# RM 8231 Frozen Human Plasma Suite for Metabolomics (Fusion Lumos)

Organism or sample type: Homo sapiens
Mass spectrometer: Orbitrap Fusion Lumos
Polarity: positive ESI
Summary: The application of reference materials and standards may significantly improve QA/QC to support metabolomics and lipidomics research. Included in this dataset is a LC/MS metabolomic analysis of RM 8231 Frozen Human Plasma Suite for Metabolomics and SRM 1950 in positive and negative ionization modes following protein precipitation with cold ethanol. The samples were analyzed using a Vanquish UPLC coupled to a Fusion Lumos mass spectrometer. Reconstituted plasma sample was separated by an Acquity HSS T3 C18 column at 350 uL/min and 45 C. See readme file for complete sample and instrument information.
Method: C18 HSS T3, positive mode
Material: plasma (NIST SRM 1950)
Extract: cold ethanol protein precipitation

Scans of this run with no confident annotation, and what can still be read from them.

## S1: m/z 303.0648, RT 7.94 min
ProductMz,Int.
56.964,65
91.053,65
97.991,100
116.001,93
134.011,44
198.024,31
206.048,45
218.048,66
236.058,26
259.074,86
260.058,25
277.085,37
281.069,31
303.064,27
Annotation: Ranked ion formulas (unconfirmed): C13H17Cl2N2O2+ (73% of fragment height). The first would be C13H16Cl2N2O2 as [M+H]+. If C13H17Cl2N2O2+: fragment formulas: 260.058 C12H16Cl2NO+, 259.074 C12H17Cl2N2+, 236.058 C10H16Cl2NO+, 218.048 C10H14Cl2N+, 206.048 C9H14Cl2N+, 91.053 C7H7+. Neutral losses: HNCO to 260.058, CO2 to 259.074.

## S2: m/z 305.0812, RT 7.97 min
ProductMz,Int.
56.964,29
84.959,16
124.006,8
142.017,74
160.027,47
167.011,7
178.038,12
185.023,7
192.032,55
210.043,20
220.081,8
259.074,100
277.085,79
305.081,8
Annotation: Neutral losses: CO to 277.085, CH2O2 to 259.074.

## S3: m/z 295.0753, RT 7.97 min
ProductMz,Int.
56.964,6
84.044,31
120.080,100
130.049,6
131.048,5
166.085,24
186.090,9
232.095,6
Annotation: Ranked ion formulas (unconfirmed): C9H15N2O9+ (59% of fragment height). Fragments with one fitting formula: 166.085 C9H12NO2+, 130.049 C5H8NO3+, 120.080 C8H10N+, 84.044 C4H6NO+.

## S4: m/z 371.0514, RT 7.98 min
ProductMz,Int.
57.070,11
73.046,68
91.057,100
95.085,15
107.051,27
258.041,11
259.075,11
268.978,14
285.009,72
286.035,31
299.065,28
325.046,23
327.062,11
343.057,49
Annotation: Neutral losses: CO to 343.057, CO2 to 327.062. Fragments with one fitting formula: 95.085 C7H11+, 57.070 C4H9+.

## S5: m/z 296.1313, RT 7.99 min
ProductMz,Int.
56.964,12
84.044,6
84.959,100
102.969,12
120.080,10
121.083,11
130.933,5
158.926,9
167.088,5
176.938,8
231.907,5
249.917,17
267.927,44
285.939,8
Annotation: Fragments with one fitting formula: 120.080 C8H10N+, 84.044 C4H6NO+.

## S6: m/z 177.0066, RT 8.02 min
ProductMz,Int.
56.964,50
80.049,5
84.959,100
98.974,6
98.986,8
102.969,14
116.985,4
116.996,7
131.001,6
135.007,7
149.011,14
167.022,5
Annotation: Probably not a sample metabolite as such: calcium adduct ion, CaC4H9O5+. (p = 0.90)

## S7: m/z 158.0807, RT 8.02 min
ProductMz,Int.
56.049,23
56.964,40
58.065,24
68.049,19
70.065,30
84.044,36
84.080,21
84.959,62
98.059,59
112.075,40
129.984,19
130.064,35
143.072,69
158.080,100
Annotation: Likely formula C7H11NO3 ([M+H]+, ion C7H12NO3+). (p = 0.71).
Peaks: 56.049 = C3H6N+; 58.065 = C3H8N+; 68.049 = C4H6N+ (C3H6O3 lost); 70.065 = C4H8N+ (C3H4O3 lost); 84.044 = C4H6NO+ (C3H6O2 lost); 84.080 = C5H10N+ (C2H2O3 lost); 98.059 = C5H8NO+ (C2H4O2 lost); 112.075 = C6H10NO+ (CH2O2 lost); 158.080 = C7H12NO3+ precursor

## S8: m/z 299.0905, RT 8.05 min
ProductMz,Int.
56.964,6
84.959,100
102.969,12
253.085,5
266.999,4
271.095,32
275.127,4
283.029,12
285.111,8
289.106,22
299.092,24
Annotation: Probably not a sample metabolite as such: calcium adduct ion, CaC11H19N2O5+. (p = 0.66)

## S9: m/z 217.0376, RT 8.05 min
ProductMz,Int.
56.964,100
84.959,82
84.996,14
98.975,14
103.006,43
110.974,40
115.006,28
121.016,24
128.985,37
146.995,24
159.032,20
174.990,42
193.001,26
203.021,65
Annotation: Neutral losses: C3H6 to 174.990, C5H8O4 to 84.996.

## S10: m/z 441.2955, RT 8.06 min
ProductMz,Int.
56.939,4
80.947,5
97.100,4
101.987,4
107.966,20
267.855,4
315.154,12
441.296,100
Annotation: Ion formula probably C26H42NaO4+.

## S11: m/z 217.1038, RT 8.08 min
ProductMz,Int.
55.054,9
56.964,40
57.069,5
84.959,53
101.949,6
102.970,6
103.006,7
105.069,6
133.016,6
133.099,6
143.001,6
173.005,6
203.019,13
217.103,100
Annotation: Fragments with one fitting formula: 105.069 C8H9+, 57.069 C4H9+, 55.054 C4H7+.

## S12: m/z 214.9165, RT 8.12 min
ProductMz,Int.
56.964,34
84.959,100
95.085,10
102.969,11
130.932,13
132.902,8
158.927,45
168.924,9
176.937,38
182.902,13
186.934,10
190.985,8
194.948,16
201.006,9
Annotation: Reads as inorganic or metal-containing ion. (p = 0.80)

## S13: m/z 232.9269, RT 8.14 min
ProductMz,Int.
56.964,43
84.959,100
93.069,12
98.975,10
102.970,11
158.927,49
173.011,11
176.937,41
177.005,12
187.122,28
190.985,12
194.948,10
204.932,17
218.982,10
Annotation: Neutral losses: CO to 204.932, C2H2O3 to 158.927.

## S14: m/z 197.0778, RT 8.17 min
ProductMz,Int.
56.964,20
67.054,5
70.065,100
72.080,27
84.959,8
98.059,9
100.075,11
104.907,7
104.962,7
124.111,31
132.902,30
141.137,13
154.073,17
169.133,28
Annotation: Neutral losses: HNCO to 154.073. Fragments with one fitting formula: 67.054 C5H7+.

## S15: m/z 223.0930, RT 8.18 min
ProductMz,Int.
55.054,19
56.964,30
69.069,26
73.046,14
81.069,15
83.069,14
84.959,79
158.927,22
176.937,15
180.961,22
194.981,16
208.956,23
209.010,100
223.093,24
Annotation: Ion formula probably C10H16NaO4+. A better scan would help confirm this. Much of the strong signal is not assigned to this ion.

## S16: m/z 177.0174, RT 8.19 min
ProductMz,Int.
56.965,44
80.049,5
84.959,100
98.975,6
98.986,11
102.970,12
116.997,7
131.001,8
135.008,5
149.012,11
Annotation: Probably not a sample metabolite as such: calcium adduct ion, CaC4H8N3ONa+. (p = 0.84)

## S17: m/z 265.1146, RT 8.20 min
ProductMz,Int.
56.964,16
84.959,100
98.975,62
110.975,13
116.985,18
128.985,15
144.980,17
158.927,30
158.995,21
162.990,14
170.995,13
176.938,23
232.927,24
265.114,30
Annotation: Ion formula C11H18N2NaO4+; adduct and structure open. Another ion of the same compound would help confirm this. Much of the strong signal is not assigned to this ion.

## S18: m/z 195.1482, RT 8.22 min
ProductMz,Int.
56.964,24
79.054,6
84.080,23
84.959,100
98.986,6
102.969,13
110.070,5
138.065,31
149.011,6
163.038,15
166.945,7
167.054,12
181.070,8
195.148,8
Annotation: Fragments with one fitting formula: 84.080 C5H10N+, 79.054 C6H7+.

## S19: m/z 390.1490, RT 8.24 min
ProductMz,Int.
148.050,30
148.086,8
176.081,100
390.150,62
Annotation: Likely formula C19H22ClN5O2 ([M+H]+, ion C19H23ClN5O2+). The selected precursor is its M+2 isotope peak. (p = 0.76)

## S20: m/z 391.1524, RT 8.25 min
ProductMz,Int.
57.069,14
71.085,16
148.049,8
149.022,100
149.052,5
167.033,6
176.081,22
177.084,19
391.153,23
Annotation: Fragments with one fitting formula: 71.085 C5H11+, 57.069 C4H9+.

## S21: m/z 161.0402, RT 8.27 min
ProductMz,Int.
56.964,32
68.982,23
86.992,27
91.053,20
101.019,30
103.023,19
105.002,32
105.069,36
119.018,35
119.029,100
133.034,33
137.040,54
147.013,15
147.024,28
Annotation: Neutral losses: C2H2O to 119.029, C2H4O2 to 101.019.

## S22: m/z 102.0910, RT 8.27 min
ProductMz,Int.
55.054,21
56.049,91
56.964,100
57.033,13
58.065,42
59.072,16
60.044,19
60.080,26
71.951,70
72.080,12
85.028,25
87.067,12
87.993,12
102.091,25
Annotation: Ion formula C5H12NO+; adduct and structure open. (p = 1.00).
Peaks: 55.054 = C4H7+ (CH5NO lost); 56.049 = C3H6N+ (C2H6O lost); 57.033 = C3H5O+ (C2H7N lost); 58.065 = C3H8N+ (C2H4O lost); 60.044 = C2H6NO+ (C3H6 lost); 60.080 = C3H10N+ (C2H2O lost); 72.080 = C4H10N+ (CH2O lost); 102.091 = C5H12NO+ precursor

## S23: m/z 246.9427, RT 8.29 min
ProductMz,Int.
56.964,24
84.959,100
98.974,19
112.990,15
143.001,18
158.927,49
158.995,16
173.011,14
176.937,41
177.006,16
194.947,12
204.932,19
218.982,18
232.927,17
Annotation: Reads as inorganic or metal-containing ion. (p = 0.80)

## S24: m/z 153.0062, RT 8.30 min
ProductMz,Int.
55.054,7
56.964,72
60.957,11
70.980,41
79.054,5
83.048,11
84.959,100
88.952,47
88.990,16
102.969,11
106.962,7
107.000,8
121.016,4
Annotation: Neutral losses: CH2O2 + H2O to 88.990.

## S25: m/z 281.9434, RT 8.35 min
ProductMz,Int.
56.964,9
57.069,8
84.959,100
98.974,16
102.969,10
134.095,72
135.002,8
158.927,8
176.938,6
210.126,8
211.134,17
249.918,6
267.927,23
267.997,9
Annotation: Fragments with one fitting formula: 57.069 C4H9+.

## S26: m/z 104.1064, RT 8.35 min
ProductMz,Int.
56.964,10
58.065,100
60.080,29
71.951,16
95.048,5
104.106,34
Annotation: [M]+ of C5H14NO; a weak lead is Choline, C[N+](C)(C)CCO or something close to it. Class: Organonitrogen compounds. (p = 0.60).
Peaks: 58.065 = C3H8N+ (C2H6O lost); 60.080 = C3H10N+ (C2H4O lost); 104.106 = C5H14NO+ precursor
Candidates for C5H14NO [M]+, with the chance of each: Choline, C[N+](C)(C)CCO 45%; none of these 55%

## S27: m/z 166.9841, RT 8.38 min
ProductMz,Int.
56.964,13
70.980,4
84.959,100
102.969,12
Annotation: Reads as inorganic or metal-containing ion. (p = 0.80)

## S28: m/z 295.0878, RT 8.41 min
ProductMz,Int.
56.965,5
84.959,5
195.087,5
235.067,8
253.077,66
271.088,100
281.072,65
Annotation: Ranked ion formulas (unconfirmed): C17H15N2OS+ (61% of fragment height). Neutral losses: C2H2O to 253.077.

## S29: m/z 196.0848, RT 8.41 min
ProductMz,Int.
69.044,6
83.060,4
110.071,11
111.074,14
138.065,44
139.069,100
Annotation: Fragments with one fitting formula: 69.044 C3H5N2+.
